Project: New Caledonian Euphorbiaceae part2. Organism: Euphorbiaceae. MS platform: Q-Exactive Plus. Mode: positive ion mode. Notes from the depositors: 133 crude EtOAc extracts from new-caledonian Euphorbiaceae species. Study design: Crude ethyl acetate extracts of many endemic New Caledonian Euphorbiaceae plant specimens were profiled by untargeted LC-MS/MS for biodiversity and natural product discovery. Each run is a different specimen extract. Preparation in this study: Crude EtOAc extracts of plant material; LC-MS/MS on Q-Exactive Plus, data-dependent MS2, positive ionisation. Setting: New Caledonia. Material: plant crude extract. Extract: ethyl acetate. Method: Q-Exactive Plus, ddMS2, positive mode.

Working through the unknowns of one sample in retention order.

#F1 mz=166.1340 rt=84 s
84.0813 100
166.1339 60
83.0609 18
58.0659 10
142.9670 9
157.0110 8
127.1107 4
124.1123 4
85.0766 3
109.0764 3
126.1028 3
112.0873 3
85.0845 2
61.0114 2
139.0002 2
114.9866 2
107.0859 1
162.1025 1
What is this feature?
Fragments with one fitting formula: 84.0813 C5H10N+, 83.0609 C4H7N2+. Commonly read as 84.0813 (lysine or pipecolate immonium), though other structures fit. No formula scored well. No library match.

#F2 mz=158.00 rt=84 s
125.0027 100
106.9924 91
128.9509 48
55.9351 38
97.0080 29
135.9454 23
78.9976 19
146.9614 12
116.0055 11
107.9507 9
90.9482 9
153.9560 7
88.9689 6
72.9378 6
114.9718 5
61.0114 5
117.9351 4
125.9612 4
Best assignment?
Likely inorganic or metal-containing ion.

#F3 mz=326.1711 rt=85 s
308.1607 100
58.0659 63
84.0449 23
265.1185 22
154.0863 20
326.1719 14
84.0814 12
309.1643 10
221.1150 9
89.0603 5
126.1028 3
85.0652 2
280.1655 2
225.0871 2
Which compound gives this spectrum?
Fragments with one fitting formula: 154.0863 C8H12NO2+, 89.0603 C4H9O2+, 84.0814 C5H10N+, 84.0449 C4H6NO+. Commonly read as 84.0449 (glutamate or glutamine fragment), though other structures fit. No formula scored well. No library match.

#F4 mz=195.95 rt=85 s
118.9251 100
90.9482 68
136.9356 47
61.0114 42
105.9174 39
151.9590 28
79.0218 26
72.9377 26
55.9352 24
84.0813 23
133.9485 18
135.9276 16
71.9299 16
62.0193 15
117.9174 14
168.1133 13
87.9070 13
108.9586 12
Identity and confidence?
Likely inorganic or metal-containing ion.

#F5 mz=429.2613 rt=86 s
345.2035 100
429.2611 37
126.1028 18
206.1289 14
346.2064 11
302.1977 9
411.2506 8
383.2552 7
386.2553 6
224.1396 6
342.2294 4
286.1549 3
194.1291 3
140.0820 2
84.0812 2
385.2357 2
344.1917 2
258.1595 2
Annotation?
Fragments with one fitting formula: 126.1028 C6H12N3+. No formula scored well. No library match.

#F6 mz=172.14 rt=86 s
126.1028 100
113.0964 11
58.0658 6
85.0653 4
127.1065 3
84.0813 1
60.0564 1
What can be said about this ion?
No formula scored well. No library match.

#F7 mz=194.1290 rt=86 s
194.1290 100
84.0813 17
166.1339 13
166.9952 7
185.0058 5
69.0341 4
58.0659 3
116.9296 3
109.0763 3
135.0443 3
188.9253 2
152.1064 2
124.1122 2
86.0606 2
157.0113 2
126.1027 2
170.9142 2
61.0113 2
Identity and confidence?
Fragments with one fitting formula: 166.1339 C9H16N3+, 126.1027 C6H12N3+, 124.1122 C8H14N+, 109.0763 C6H9N2+, 86.0606 C4H8NO+, 84.0813 C5H10N+, 69.0341 C4H5O+. Commonly read as 84.0813 (lysine or pipecolate immonium), though other structures fit. No formula scored well. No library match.

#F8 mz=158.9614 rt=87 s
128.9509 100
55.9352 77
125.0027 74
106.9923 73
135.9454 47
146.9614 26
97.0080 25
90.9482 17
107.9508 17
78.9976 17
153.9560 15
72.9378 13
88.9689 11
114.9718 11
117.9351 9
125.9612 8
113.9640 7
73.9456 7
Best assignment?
Likely inorganic or metal-containing ion.

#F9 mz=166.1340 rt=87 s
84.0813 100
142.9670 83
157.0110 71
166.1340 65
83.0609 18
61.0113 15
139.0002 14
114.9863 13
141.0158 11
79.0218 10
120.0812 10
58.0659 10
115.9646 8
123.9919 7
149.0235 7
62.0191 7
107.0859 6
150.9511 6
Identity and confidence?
Fragments with one fitting formula: 120.0812 C8H10N+, 107.0859 C8H11+, 84.0813 C5H10N+, 83.0609 C4H7N2+. Commonly read as 84.0813 (lysine or pipecolate immonium), though other structures fit. No formula scored well. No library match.

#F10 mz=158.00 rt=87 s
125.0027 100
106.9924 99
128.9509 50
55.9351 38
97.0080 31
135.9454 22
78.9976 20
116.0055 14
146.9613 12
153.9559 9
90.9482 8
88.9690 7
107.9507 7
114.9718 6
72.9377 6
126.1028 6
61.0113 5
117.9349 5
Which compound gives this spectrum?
Likely inorganic or metal-containing ion.

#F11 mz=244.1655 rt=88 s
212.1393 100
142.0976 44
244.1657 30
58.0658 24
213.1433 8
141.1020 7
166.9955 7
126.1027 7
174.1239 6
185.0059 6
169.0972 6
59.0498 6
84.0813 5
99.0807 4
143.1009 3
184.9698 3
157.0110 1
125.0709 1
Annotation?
Fragments with one fitting formula: 174.1239 C7H16N3O2+, 169.0972 C8H13N2O2+, 142.0976 C6H12N3O+, 126.1027 C6H12N3+, 84.0813 C5H10N+, 59.0498 C3H7O+. No formula scored well. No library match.

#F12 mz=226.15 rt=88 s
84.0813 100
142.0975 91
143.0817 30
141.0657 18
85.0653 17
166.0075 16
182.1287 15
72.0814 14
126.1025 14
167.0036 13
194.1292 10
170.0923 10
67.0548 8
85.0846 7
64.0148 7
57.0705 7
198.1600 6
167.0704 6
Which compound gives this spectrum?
No formula scored well. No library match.

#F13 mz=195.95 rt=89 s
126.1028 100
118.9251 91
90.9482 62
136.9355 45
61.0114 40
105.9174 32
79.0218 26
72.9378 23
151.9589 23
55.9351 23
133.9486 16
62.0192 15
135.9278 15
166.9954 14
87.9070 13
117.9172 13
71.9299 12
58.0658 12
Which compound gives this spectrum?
Reads as iron adduct ion (FeC4H4N4S+). This scan alone may not settle the call.

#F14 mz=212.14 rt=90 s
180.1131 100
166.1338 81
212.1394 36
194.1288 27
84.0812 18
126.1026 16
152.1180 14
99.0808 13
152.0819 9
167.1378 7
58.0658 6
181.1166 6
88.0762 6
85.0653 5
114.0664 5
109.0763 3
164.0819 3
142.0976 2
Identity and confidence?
Fragments with one fitting formula: 166.1338 C9H16N3+, 152.1180 C8H14N3+, 152.0819 C7H10N3O+, 126.1026 C6H12N3+, 114.0664 C4H8N3O+, 99.0808 C6H11O+, 88.0762 C4H10NO+, 85.0653 C5H9O+, 84.0812 C5H10N+, 58.0658 C3H8N+. Commonly read as 84.0812 (lysine or pipecolate immonium), though other structures fit. No formula scored well. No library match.

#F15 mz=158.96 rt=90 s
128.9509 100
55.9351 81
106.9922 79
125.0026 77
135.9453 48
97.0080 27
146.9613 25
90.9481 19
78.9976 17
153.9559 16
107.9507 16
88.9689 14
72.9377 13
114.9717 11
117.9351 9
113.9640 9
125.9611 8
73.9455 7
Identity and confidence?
Likely inorganic or metal-containing ion.

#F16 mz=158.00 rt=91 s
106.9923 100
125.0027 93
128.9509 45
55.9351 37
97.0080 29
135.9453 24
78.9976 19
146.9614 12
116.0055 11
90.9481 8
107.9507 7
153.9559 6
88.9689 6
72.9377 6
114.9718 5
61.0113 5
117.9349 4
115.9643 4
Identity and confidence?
Likely inorganic or metal-containing ion.

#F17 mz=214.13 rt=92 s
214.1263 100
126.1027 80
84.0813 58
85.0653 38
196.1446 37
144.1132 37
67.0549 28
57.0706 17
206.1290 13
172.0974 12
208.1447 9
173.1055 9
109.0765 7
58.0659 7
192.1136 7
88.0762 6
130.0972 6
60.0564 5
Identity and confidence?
Fragments with one fitting formula: 172.0974 C8H14NO3+, 144.1132 C6H14N3O+, 130.0972 C5H12N3O+, 126.1027 C6H12N3+, 109.0765 C6H9N2+, 84.0813 C5H10N+. Commonly read as 84.0813 (lysine or pipecolate immonium), though other structures fit. No formula scored well. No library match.

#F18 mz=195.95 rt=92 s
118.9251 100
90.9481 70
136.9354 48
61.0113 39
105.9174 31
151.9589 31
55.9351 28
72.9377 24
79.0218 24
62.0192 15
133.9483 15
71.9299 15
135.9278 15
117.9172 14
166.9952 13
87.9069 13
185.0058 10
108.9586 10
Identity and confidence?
Likely inorganic or metal-containing ion.

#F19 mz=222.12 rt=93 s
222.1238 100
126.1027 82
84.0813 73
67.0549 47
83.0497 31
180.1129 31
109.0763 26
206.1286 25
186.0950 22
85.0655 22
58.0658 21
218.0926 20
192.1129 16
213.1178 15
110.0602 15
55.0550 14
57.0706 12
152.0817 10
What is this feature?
Fragments with one fitting formula: 126.1027 C6H12N3+, 110.0602 C6H8NO+, 109.0763 C6H9N2+, 85.0655 C5H9O+, 84.0813 C5H10N+, 83.0497 C5H7O+, 67.0549 C5H7+. Commonly read as 84.0813 (lysine or pipecolate immonium), though other structures fit. No formula scored well. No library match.

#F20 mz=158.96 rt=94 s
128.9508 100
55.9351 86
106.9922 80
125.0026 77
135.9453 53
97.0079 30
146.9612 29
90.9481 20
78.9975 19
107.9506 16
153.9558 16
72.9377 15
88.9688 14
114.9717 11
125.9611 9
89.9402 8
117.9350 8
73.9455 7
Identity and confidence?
Likely inorganic or metal-containing ion.

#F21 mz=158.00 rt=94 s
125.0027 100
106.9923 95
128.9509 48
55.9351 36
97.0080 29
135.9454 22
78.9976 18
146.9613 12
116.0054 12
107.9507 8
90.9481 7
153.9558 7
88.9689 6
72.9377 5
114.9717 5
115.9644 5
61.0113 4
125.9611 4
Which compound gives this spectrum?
Likely inorganic or metal-containing ion.

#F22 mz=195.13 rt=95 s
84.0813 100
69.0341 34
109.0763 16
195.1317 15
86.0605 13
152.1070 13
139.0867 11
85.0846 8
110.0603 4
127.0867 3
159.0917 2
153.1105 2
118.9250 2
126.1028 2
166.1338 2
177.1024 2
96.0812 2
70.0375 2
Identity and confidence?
No formula scored well. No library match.

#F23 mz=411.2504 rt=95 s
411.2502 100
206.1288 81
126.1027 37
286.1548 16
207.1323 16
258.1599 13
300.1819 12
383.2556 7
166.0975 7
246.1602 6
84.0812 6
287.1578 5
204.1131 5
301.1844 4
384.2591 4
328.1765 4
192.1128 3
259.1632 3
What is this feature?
The ion at 206.1288 would be the monomer if this is a proton-bound dimer. Fragments with one fitting formula: 166.0975 C8H12N3O+, 126.1027 C6H12N3+, 84.0812 C5H10N+. No formula scored well. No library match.

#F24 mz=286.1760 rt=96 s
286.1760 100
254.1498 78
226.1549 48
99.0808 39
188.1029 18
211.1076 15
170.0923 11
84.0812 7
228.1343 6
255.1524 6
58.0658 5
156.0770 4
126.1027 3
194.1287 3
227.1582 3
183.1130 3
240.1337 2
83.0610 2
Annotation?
Fragments with one fitting formula: 170.0923 C7H12N3O2+, 156.0770 C6H10N3O2+, 99.0808 C6H11O+, 84.0812 C5H10N+, 58.0658 C3H8N+. No formula scored well. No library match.

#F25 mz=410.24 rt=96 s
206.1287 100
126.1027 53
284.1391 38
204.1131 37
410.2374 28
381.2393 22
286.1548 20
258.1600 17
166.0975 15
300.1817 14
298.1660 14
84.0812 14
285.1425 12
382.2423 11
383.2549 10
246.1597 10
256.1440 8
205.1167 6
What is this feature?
Fragments with one fitting formula: 166.0975 C8H12N3O+, 126.1027 C6H12N3+, 84.0812 C5H10N+. No formula scored well. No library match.
